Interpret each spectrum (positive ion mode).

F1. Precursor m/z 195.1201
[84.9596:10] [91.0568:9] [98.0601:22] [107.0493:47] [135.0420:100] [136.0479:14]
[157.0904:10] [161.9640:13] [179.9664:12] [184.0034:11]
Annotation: No formula scored well. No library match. RT 3.6 min.

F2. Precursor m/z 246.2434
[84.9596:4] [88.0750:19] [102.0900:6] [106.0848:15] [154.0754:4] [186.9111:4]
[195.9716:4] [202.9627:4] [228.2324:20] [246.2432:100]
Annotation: The ion is C14H32NO2+. RT 3.6 min.

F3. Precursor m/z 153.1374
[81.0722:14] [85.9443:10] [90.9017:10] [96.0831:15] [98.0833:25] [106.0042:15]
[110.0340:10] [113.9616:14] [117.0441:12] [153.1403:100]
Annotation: No formula scored well. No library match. RT 2.3 min.

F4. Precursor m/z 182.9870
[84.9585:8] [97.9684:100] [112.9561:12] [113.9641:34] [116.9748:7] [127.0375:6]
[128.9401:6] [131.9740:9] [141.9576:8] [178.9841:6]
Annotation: Reads as inorganic or metal-containing ion. RT 2.0 min.

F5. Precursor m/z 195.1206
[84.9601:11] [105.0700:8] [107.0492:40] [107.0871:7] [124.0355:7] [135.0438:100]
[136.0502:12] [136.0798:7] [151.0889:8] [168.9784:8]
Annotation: The ion is C11H16NO2+. The selected precursor is its M+1 isotope peak. RT 5.4 min.

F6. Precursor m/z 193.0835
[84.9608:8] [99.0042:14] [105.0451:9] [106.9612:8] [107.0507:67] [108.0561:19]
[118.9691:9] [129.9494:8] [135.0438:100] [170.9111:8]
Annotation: Best ion formula, uncertain: C9H14NaO3+. This scan alone may not settle the call. RT 2.5 min.

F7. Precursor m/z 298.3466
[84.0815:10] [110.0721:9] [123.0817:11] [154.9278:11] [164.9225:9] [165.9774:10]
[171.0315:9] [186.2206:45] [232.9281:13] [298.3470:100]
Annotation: The ion is C20H44N+. This scan alone may not settle the call. RT 5.9 min.

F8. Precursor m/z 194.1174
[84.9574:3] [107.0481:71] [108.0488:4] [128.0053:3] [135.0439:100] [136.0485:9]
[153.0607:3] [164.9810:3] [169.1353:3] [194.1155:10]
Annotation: The ion is C11H16NO2+. This scan alone may not settle the call. RT 2.2 min.
Peaks: 194.1155 C11H16NO2+ precursor | 135.0439 C8H7O2+ (C3H9N lost)

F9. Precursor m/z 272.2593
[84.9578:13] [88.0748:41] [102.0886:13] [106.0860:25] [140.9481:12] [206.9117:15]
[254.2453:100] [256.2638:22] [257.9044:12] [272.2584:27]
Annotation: Best ion formula, uncertain: C16H34NO2+. RT 4.5 min.

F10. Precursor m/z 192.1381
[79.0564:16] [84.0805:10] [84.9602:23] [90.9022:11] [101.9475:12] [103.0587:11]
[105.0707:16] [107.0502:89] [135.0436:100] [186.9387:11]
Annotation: The ion is C12H18NO+. This scan alone may not settle the call. Some main peaks are unassigned, so the spectrum may be mixed. RT 2.3 min.

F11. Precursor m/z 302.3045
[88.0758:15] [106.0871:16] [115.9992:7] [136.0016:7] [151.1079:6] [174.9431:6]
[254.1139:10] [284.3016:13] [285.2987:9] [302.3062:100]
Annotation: The ion is C18H40NO2+. This scan alone may not settle the call. RT 5.1 min.

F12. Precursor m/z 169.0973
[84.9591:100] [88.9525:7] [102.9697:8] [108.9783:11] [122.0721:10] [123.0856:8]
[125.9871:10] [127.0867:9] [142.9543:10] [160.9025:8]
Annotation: Best ion formula, uncertain: C8H13N2O2+. Some main peaks are unassigned, so the spectrum may be mixed. RT 2.7 min.

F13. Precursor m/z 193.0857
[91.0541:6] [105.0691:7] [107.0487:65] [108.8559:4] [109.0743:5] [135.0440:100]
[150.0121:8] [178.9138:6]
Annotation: The ion is C11H13O3+. This scan alone may not settle the call. RT 5.4 min.
Peaks: 135.0440 C8H7O2+ (C3H6O lost) | 107.0487 C7H7O+ (C4H6O2 lost) | 105.0691 C8H9+ (C3H4O3 lost) | 91.0541 C7H7+ (C4H6O3 lost)

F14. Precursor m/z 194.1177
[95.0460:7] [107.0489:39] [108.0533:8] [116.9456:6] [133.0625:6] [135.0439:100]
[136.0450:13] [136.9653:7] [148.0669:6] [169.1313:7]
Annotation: The ion is C11H16NO2+. This scan alone may not settle the call. RT 3.8 min.
Peaks: 135.0439 C8H7O2+ (C3H9N lost) | 107.0489 C7H7O+ (C4H9NO lost)

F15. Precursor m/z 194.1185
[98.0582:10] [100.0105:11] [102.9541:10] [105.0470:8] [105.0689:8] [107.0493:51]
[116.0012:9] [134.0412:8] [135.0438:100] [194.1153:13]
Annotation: Best ion formula, uncertain: C11H16NO2+. RT 6.1 min.
Peaks: 194.1153 C11H16NO2+ precursor | 135.0438 C8H7O2+ (C3H9N lost) | 107.0493 C7H7O+ (C4H9NO lost) | 105.0689 C8H9+ (C3H7NO2 lost)

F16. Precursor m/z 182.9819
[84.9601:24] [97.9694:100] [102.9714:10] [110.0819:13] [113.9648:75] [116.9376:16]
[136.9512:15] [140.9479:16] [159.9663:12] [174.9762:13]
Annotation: Reads as inorganic or metal-containing ion. RT 1.7 min.

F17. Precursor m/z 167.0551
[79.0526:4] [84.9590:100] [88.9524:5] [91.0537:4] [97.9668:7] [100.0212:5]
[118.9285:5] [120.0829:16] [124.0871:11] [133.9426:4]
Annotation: Best ion formula, uncertain: C5H11O6+. This scan alone may not settle the call. Some main peaks are unassigned, so the spectrum may be mixed. RT 2.9 min.

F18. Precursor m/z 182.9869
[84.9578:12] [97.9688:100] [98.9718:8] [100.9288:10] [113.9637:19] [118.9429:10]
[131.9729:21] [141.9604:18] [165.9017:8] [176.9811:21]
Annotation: Reads as inorganic or metal-containing ion. RT 1.4 min.

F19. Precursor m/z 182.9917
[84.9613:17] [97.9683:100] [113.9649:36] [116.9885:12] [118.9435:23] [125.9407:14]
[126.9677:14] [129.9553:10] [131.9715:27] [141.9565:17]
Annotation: Reads as inorganic or metal-containing ion. RT 1.7 min.

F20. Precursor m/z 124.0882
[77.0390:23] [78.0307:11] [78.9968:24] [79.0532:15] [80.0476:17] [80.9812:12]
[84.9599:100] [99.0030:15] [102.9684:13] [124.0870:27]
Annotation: Small ions: 77.0390 C6H5+. No formula scored well. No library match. RT 4.6 min.

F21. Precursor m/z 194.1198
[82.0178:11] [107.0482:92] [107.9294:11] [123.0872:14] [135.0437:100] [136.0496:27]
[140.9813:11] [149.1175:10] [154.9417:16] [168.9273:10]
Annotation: No formula scored well. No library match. RT 2.2 min.

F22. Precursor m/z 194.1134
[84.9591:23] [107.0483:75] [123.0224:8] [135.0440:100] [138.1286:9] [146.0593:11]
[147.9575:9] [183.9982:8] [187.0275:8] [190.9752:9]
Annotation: No formula scored well. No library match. RT 3.0 min.

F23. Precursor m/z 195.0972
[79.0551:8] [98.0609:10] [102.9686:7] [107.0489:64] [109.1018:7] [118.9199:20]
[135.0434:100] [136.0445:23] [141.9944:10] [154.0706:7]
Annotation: Small ions: 109.1018 C8H13+, 79.0551 C6H7+. No formula scored well. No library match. RT 3.0 min.

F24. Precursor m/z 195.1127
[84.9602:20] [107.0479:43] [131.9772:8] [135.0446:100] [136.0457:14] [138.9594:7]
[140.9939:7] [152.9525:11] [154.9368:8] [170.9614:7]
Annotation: C10H15N2O2+; most likely C10H14N2O2 as [M+H]+. No structure assigned. This scan alone may not settle the call. RT 1.7 min.
Peaks: 135.0446 C8H7O2+ (C2H8N2 lost)

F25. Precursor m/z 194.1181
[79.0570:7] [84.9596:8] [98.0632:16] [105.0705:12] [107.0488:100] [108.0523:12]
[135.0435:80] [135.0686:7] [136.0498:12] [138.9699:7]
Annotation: The ion is C11H16NO2+. This scan alone may not settle the call. RT 2.9 min.
Peaks: 135.0435 C8H7O2+ (C3H9N lost) | 107.0488 C7H7O+ (C4H9NO lost) | 105.0705 C8H9+ (C3H7NO2 lost)

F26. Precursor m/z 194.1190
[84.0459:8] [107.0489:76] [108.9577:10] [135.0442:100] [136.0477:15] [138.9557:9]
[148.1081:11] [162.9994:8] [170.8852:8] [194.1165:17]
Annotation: No formula scored well. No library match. RT 5.3 min.

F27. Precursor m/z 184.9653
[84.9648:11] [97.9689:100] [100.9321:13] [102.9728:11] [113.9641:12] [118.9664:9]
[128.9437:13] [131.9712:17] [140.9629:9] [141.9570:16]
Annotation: Reads as inorganic or metal-containing ion. RT 1.9 min.

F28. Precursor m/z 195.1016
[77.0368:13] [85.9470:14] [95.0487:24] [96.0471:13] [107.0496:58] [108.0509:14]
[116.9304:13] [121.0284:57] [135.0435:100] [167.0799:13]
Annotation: C11H15O3+; most likely C11H14O3 as [M+H]+. No structure assigned. This scan alone may not settle the call. RT 5.5 min.
Peaks: 135.0435 C8H7O2+ (C3H8O lost) | 121.0284 C7H5O2+ (C4H10O lost) | 107.0496 C7H7O+ (C4H8O2 lost) | 95.0487 C6H7O+ (C5H8O2 lost)

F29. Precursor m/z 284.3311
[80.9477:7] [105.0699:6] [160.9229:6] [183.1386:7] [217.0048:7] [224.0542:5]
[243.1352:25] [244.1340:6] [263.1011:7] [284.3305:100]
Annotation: Best ion formula, uncertain: C19H42N+. This scan alone may not settle the call. RT 6.2 min.

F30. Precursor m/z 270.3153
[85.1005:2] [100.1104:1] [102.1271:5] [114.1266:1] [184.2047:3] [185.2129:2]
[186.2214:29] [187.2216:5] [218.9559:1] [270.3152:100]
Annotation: The ion is C18H40N+. This scan alone may not settle the call. RT 5.4 min.
Peaks: 270.3152 C18H40N+ precursor | 186.2214 C12H28N+ (C6H12 lost) | 102.1271 C6H16N+ (C12H24 lost) | 85.1005 C6H13+ (C12H27N lost)

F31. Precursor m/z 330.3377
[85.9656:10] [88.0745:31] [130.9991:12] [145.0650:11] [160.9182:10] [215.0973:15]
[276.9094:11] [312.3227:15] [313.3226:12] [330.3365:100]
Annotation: The ion is C20H44NO2+. This scan alone may not settle the call. RT 5.8 min.

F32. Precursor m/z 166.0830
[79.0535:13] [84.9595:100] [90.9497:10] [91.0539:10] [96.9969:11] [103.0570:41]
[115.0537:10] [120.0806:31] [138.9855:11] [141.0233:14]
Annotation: No formula scored well. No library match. RT 4.0 min.

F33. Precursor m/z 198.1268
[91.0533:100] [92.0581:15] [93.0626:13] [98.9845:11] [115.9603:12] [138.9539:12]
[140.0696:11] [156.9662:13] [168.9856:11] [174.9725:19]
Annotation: The ion is C14H16N+. This scan alone may not settle the call. Some main peaks are unassigned, so the spectrum may be mixed. RT 2.6 min.

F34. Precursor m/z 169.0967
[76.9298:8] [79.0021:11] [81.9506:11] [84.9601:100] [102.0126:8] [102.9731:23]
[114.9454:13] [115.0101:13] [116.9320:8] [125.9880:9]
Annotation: Best ion formula, uncertain: C8H13N2O2+. This scan alone may not settle the call. Some main peaks are unassigned, so the spectrum may be mixed. RT 3.4 min.

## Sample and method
Instrument: maXis
Run type: blank
Method: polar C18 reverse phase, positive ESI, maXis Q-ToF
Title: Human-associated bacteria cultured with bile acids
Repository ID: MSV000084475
